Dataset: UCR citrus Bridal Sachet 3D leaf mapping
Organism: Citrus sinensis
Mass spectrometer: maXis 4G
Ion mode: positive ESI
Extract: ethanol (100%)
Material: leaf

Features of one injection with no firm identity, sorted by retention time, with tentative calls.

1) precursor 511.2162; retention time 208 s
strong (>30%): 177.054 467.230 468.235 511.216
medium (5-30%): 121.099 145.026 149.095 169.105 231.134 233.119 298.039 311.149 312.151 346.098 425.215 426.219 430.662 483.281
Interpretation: Tentative composition C23H36NaO11+. This scan alone may not settle the call.

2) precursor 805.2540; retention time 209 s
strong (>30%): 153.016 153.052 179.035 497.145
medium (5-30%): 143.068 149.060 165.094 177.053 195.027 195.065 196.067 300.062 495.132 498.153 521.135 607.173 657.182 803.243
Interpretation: Tentative composition C38H45O19+. (p = 0.51).
Peak assignments: m/z 657.182 C32H33O15+ (C6H12O4 lost); m/z 607.173 C32H31O12+ (C6H14O7 lost); m/z 521.135 C17H29O18+; m/z 195.065 C10H11O4+; m/z 195.027 C9H7O5+; m/z 177.053 C10H9O3+; m/z 153.016 C7H5O4+; m/z 149.060 C9H9O2+; m/z 143.068 C7H11O3+

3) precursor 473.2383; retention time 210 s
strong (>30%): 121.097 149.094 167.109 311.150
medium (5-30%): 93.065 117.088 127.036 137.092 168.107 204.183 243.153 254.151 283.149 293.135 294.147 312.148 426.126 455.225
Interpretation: Tentative composition C23H37O10+. This scan alone may not settle the call. Much of the strong signal is not assigned to this ion.

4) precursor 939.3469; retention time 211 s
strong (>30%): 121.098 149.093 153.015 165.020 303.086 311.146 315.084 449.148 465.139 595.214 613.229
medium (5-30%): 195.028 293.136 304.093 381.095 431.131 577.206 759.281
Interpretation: C44H59O22+; most likely C44H58O22 as [M+H]+. No structure assigned. This scan alone may not settle the call. (p = 0.74).
Peak assignments: m/z 759.281 C38H47O16+ (C6H12O6 lost); m/z 595.214 C32H35O11+; m/z 431.131 C22H23O9+; m/z 381.095 C21H17O7+; m/z 315.084 C17H15O6+; m/z 311.146 C16H23O6+; m/z 303.086 C16H15O6+; m/z 293.136 C16H21O5+; m/z 195.028 C9H7O5+

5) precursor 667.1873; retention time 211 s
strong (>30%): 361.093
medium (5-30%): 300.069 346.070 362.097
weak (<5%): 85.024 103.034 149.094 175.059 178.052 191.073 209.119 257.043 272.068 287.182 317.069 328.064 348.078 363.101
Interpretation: Tentative composition C30H35O17+. This scan alone may not settle the call. (p = 0.90)

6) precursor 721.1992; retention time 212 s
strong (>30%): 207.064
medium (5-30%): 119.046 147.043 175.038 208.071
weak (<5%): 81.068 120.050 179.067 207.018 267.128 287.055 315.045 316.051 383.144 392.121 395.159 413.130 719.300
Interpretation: Tentative composition C33H37O18+. (p = 0.67).
Peak assignments: m/z 207.064 C11H11O4+; m/z 175.038 C10H7O3+; m/z 147.043 C9H7O2+

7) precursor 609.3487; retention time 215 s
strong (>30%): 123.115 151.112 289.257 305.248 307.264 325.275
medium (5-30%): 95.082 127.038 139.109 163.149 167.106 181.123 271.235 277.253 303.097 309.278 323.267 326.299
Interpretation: Low-mass fragments fit 163.149 C12H19+. No confident formula. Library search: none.

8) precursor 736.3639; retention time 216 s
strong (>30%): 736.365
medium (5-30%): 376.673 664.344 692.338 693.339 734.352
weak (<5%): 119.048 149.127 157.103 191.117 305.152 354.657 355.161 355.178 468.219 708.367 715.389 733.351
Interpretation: C35H51N7NaO9+; most likely C35H51N7O9 as [M+Na]+. No structure assigned. This ion alone may not settle the call. (p = 0.92).
Peak assignments: m/z 736.365 C35H51N7NaO9+ (precursor); m/z 708.367 C34H51N7NaO8+ (CO lost); m/z 149.127 C6H17N2O2+; m/z 119.048 C8H7O+

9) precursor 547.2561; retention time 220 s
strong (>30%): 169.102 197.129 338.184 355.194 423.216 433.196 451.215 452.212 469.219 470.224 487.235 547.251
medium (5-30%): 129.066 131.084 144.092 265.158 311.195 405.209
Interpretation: Tentative composition C29H39O10+. This scan alone may not settle the call. (p = 0.88).
Peak assignments: m/z 547.251 C29H39O10+ (precursor); m/z 487.235 C27H35O8+ (C2H4O2 lost); m/z 469.219 C27H33O7+ (C2H6O3 lost); m/z 433.196 C27H29O5+ (C2H10O5 lost); m/z 423.216 C26H31O5+ (C3H8O5 lost); m/z 405.209 C19H33O9+ (C10H6O lost); m/z 355.194 C15H31O9+ (C14H8O lost); m/z 265.158 C19H21O+; m/z 169.102 C13H13+; m/z 131.084 C10H11+

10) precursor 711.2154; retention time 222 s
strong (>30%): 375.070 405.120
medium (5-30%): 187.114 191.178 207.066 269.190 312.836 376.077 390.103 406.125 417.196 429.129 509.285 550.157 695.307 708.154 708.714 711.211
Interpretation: C32H39O18+; most likely C32H38O18 as [M+H]+. No structure assigned. This scan alone may not settle the call. (p = 0.80).
Peak assignments: m/z 711.211 C32H39O18+ (precursor); m/z 375.070 C18H15O9+; m/z 269.190 C19H25O+; m/z 207.066 C11H11O4+; m/z 191.178 C14H23+

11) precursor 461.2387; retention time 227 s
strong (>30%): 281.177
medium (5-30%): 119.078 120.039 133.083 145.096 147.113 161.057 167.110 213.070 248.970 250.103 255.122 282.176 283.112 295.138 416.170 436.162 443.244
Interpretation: Precursor loses C6H12O6 to 281.177. Low-mass fragments fit 145.096 C6H13N2O2+. No confident formula. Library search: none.

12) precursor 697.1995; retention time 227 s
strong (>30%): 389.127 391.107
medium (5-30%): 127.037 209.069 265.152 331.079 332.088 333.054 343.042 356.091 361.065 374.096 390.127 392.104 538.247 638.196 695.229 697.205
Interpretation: Tentative composition C31H37O18+. (p = 0.59).
Ranked candidates for C31H36O18 [M+H]+: COc1cc(-c2oc3c(OC)c(O)c(OC)c(OC)c3c(=O)c2OC2OC(COC(=O)CC(C)(O)CC(=O)O)C(O)C(O)C2O)ccc1O, p=21%; other, p=79%
Peak assignments: m/z 391.107 C12H23O14+; m/z 389.127 C13H25O13+; m/z 343.042 C17H11O8+; m/z 331.079 C17H15O7+

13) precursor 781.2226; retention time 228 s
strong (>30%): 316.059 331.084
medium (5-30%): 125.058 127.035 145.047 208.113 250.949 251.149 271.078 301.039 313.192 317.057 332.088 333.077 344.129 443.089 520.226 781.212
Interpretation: Tentative composition C35H41O20+. This scan alone may not settle the call. (p = 0.80).
Peak assignments: m/z 781.212 C35H41O20+ (precursor); m/z 443.089 C11H23O18+; m/z 333.077 C20H13O5+; m/z 331.084 C10H19O12+; m/z 313.192 C24H25+; m/z 301.039 C8H13O12+; m/z 271.078 C12H15O7+; m/z 251.149 C11H23O6+; m/z 250.949 C2H3O14+; m/z 125.058 C7H9O2+

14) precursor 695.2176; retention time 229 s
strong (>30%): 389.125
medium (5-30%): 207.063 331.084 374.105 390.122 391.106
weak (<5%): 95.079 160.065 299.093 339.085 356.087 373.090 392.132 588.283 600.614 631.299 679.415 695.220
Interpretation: Tentative composition C32H39O17+. This scan alone may not settle the call. (p = 0.82).
Peak assignments: m/z 695.220 C32H39O17+ (precursor); m/z 391.106 C12H23O14+; m/z 331.084 C10H19O12+; m/z 299.093 C10H19O10+; m/z 207.063 C11H11O4+

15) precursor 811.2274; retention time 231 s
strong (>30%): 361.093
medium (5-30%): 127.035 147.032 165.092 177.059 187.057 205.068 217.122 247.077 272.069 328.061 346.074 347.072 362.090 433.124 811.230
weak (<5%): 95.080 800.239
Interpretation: Tentative composition C36H43O21+. This scan alone may not settle the call. (p = 0.79).
Peak assignments: m/z 811.230 C36H43O21+ (precursor); m/z 217.122 C14H17O2+; m/z 205.068 C8H13O6+; m/z 165.092 C10H13O2+
